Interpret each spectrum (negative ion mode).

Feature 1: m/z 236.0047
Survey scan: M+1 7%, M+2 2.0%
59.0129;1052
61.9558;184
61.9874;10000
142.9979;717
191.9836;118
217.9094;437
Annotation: Formula candidates: C6H6NO9- 0.77; C7H10NO4S2- 0.23. Assuming C6H6NO9-: main product ions: 142.9979 C5H3O5-, 59.0129 C2H3O2-. RT = 293 s CE 30.

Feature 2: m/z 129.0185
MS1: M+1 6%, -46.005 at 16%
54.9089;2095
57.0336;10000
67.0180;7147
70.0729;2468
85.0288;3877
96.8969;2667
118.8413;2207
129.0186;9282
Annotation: Losses from the precursor: CO2 to 85.0288. RT = 293 s CE 30.

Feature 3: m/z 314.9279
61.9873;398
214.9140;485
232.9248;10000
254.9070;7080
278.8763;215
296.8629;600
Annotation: Reads as inorganic or metal-containing ion. RT = 293 s CE 30.

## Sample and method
Organism: Mus musculus
MS platform: Thermo Q Exactive HF-X Orbitrap
Treatment: fed (control)
Method: HILIC negative mode
Genotype: wild type
Extract: acetonitrile/methanol/water 4/4/2
Material: Liver
Project: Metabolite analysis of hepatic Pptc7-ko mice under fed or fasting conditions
